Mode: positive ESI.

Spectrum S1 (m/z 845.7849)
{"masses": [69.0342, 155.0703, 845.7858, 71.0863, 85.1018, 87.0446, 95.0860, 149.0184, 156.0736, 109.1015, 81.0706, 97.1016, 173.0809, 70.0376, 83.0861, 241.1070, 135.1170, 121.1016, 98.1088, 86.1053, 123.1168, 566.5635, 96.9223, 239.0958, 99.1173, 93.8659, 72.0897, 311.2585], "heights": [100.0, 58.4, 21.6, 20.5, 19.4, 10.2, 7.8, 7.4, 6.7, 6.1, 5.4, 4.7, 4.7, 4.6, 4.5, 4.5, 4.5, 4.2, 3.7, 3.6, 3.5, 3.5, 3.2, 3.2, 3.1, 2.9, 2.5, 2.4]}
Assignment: Fragments with one fitting formula: 109.1015 C8H13+, 95.0860 C7H11+, 87.0446 C4H7O2+, 85.1018 C6H13+, 81.0706 C6H9+, 71.0863 C5H11+, 69.0342 C4H5O+. Elutes at 12.9 min.

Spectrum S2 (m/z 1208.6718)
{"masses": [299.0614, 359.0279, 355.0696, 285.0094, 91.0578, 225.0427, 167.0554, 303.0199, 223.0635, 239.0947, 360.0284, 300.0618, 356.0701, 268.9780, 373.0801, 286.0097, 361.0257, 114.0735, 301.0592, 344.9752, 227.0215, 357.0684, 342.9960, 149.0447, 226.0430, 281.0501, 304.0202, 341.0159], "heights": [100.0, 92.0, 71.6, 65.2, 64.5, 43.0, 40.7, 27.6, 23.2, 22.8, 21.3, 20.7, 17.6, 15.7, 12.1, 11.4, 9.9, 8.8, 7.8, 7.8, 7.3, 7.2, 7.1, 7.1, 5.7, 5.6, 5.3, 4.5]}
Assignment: Reads as siloxane background ion. (p = 0.95). Elutes at 14.0 min.

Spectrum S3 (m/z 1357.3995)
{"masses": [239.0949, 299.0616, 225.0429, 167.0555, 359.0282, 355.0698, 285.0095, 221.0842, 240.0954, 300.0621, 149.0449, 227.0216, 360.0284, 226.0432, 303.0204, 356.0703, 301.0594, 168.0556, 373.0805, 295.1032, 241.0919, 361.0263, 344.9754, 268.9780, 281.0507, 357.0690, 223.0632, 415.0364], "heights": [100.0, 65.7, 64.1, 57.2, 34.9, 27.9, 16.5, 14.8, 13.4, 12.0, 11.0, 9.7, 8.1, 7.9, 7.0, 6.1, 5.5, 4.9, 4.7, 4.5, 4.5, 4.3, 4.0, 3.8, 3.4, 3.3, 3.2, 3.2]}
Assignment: Reads as siloxane background ion. (p = 0.95). Elutes at 15.0 min.

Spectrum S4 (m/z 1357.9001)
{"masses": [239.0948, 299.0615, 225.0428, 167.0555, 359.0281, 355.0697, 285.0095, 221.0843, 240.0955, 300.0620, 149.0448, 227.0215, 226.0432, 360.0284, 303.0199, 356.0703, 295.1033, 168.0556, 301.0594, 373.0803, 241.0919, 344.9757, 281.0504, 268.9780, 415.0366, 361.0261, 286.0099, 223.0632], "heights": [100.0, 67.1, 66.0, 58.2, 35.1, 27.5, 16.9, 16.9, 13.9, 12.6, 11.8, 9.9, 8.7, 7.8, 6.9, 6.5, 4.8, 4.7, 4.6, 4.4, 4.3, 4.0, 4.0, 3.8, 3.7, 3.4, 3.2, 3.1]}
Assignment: Reads as siloxane background ion. (p = 0.95). Elutes at 14.9 min.

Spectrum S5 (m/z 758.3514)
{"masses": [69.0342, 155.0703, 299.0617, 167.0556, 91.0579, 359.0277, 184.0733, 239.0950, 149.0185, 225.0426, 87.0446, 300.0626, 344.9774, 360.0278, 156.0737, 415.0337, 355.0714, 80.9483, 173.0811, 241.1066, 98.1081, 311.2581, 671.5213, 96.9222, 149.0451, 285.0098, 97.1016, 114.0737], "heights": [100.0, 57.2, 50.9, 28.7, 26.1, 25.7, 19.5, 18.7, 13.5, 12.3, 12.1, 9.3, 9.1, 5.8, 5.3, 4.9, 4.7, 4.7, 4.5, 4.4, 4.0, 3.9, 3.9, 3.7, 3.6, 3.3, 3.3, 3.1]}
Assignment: Fragments with one fitting formula: 87.0446 C4H7O2+, 69.0342 C4H5O+. Elutes at 14.2 min.

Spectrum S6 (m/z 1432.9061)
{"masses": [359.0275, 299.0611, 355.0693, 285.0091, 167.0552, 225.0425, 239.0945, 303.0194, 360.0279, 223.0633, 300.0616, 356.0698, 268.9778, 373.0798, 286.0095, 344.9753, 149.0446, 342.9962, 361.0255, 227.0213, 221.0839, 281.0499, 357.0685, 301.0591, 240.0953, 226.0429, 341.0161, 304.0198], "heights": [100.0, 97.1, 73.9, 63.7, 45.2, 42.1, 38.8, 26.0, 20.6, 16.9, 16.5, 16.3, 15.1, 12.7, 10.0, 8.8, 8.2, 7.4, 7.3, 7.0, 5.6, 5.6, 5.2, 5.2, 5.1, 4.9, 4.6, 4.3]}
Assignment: Reads as siloxane background ion. (p = 0.95). Elutes at 13.7 min.

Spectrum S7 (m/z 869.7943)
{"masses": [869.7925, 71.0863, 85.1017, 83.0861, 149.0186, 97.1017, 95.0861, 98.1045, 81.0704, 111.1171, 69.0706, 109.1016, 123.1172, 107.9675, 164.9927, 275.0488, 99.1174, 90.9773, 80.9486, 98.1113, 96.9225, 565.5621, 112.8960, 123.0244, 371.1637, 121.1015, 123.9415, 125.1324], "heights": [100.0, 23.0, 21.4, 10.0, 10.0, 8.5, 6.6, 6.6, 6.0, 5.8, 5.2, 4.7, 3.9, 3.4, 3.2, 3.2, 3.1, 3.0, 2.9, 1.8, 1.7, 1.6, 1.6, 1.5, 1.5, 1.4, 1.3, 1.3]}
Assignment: Fragments with one fitting formula: 125.1324 C9H17+, 121.1015 C9H13+, 111.1171 C8H15+, 109.1016 C8H13+, 99.1174 C7H15+, 97.1017 C7H13+, 95.0861 C7H11+, 85.1017 C6H13+, 83.0861 C6H11+, 81.0704 C6H9+, 71.0863 C5H11+, 69.0706 C5H9+. Elutes at 12.7 min.

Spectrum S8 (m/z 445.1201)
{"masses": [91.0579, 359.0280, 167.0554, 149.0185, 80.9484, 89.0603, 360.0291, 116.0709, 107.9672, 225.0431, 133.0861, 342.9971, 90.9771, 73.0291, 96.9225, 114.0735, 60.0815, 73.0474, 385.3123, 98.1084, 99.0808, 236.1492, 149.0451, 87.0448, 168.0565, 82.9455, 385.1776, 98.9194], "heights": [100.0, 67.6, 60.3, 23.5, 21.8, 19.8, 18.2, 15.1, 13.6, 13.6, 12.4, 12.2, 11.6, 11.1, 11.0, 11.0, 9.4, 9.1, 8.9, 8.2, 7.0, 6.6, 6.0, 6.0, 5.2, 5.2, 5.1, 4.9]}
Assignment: Fragments with one fitting formula: 149.0451 C5H9O5+, 116.0709 C5H10NO2+, 99.0808 C6H11O+, 89.0603 C4H9O2+, 87.0448 C4H7O2+, 73.0291 C3H5O2+, 60.0815 C3H10N+. Often a marker: 89.0603 (polyethylene glycol unit); isomers are possible. Elutes at 12.5 min.

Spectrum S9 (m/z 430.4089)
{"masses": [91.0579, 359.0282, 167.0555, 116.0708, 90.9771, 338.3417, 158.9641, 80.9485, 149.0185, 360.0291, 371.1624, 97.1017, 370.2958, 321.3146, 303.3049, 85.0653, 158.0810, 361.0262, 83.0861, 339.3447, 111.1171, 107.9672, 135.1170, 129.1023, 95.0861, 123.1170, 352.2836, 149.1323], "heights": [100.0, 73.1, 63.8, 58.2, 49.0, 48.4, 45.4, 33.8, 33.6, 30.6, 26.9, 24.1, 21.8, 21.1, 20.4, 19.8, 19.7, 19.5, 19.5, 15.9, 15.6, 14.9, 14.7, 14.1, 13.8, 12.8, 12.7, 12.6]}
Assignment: Fragments with one fitting formula: 149.1323 C11H17+, 135.1170 C10H15+, 116.0708 C5H10NO2+, 111.1171 C8H15+, 97.1017 C7H13+, 95.0861 C7H11+, 85.0653 C5H9O+, 83.0861 C6H11+. Elutes at 14.5 min.

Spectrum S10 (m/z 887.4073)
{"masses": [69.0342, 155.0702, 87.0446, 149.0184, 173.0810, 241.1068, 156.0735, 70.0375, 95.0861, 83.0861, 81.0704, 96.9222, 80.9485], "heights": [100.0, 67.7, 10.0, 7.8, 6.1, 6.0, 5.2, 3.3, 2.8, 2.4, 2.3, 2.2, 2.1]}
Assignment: Fragments with one fitting formula: 87.0446 C4H7O2+, 69.0342 C4H5O+. Elutes at 13.3 min.

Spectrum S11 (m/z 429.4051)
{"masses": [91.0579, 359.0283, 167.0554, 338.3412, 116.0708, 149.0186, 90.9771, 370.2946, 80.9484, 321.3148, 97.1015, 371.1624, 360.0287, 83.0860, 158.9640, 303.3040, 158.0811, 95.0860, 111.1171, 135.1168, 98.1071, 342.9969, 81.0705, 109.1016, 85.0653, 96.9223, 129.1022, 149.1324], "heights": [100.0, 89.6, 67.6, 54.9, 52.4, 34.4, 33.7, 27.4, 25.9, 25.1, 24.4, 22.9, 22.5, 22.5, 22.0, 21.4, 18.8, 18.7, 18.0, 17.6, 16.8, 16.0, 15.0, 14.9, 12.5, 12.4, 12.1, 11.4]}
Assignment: Fragments with one fitting formula: 149.1324 C11H17+, 135.1168 C10H15+, 116.0708 C5H10NO2+, 111.1171 C8H15+, 109.1016 C8H13+, 97.1015 C7H13+, 95.0860 C7H11+, 85.0653 C5H9O+, 83.0860 C6H11+, 81.0705 C6H9+. Elutes at 14.3 min.

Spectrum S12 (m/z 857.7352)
{"masses": [149.0183, 95.0861, 109.1015, 69.0344, 81.0705, 98.1065, 83.0860, 85.1019, 579.5313, 71.0863, 80.9486, 97.1016, 123.1173, 551.5020, 155.0703, 96.9224, 601.5122, 339.0934, 164.9922, 135.1173, 121.1015, 573.4866, 69.0706, 112.8960, 90.9771, 67.0550, 275.0478, 111.1172], "heights": [100.0, 82.6, 68.2, 61.8, 54.1, 51.2, 50.8, 45.3, 42.5, 41.1, 39.8, 38.7, 34.0, 31.8, 28.2, 28.0, 27.3, 26.2, 24.0, 23.6, 23.4, 22.2, 13.2, 13.0, 12.7, 12.6, 10.7, 10.3], "ion": ["", "C7H11+", "C8H13+", "C4H5O+", "C6H9+", "", "C6H11+", "C6H13+", "", "C5H11+", "", "C7H13+", "", "", "C8H11O3+", "", "", "", "", "C10H15+", "C9H13+", "", "C5H9+", "", "", "C5H7+", "", "C8H15+"]}
Assignment: Tentative composition C53H102KO5+. This ion alone may not settle the call. (p = 0.71). Elutes at 12.3 min.

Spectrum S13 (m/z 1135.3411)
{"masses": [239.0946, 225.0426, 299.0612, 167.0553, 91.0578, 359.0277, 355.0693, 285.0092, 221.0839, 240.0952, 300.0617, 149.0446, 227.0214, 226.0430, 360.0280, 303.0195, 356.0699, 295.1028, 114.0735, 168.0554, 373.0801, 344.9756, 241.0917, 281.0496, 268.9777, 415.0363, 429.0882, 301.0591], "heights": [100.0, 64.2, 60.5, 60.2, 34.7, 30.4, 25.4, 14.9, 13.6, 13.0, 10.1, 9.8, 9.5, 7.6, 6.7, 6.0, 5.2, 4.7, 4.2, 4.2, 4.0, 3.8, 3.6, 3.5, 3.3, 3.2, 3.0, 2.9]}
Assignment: Reads as siloxane background ion. (p = 0.95). Elutes at 13.8 min.

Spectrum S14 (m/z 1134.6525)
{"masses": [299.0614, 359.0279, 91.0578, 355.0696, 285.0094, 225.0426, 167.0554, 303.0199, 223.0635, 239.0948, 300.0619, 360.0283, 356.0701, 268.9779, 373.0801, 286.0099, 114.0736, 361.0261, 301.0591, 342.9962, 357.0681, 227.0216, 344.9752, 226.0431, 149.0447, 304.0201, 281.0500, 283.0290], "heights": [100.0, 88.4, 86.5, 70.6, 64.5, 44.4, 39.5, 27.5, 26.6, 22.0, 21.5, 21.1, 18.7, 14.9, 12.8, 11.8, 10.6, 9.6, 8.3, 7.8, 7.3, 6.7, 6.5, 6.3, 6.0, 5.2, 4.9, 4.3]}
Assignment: Reads as siloxane background ion. (p = 0.95). Elutes at 13.5 min.

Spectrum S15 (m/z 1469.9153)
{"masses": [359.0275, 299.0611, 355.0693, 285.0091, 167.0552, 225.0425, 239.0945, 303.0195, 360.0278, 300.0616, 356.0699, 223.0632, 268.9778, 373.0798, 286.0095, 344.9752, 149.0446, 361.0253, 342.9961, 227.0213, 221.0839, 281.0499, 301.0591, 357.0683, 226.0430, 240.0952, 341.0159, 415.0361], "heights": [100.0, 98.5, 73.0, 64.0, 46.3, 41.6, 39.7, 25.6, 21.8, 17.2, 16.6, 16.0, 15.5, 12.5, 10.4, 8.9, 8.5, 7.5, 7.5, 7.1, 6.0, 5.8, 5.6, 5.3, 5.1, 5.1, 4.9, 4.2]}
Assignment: Reads as siloxane background ion. (p = 0.95). Elutes at 13.9 min.

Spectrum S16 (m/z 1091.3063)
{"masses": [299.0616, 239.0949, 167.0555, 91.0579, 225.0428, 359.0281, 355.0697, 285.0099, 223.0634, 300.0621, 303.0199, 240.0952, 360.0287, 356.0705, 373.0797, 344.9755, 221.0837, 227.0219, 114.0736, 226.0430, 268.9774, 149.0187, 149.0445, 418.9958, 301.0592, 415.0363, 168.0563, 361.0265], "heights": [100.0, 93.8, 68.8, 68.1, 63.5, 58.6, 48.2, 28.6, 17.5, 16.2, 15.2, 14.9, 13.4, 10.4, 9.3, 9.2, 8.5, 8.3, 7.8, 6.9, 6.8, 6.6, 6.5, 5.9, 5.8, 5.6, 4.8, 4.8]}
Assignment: Reads as siloxane background ion. (p = 0.95). Elutes at 13.5 min.

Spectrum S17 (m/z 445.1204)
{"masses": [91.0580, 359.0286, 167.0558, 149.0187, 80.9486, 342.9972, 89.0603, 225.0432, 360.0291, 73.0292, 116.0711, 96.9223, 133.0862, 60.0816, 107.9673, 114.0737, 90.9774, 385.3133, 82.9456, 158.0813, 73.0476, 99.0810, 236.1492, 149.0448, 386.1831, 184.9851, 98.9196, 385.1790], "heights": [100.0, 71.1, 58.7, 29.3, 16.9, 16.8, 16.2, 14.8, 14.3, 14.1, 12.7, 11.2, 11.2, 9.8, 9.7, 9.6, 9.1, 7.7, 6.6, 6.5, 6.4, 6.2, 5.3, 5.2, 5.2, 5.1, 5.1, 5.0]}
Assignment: Fragments with one fitting formula: 133.0862 C6H13O3+, 116.0711 C5H10NO2+, 99.0810 C6H11O+, 89.0603 C4H9O2+, 73.0292 C3H5O2+, 60.0816 C3H10N+. Often a marker: 89.0603 (polyethylene glycol unit); isomers are possible. Elutes at 14.9 min.

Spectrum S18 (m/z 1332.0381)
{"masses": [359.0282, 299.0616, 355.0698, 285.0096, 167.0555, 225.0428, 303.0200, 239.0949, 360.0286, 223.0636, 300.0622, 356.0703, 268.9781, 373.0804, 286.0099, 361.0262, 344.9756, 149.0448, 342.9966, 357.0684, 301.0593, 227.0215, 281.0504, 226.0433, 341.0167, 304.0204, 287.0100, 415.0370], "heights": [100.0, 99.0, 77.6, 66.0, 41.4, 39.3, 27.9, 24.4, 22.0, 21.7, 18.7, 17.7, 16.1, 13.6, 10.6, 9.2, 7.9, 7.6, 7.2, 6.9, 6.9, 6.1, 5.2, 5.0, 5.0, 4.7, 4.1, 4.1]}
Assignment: Reads as siloxane background ion. (p = 0.95). Elutes at 14.7 min.

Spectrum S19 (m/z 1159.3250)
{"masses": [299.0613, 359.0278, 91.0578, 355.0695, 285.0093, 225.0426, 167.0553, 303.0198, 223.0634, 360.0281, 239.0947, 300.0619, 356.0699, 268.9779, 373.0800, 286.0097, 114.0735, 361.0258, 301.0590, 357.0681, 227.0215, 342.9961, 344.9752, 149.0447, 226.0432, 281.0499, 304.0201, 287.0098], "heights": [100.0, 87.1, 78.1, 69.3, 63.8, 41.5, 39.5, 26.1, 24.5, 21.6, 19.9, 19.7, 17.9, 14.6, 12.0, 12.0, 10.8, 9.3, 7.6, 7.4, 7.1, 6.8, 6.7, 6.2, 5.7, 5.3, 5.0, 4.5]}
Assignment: Reads as siloxane background ion. (p = 0.95). Elutes at 13.7 min.

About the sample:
Organism or sample type: Mus musculus
Acquired on: Q Exactive Plus
Treatment: imidacloprid
Strain: Neuro-2a
Material: cells
Title: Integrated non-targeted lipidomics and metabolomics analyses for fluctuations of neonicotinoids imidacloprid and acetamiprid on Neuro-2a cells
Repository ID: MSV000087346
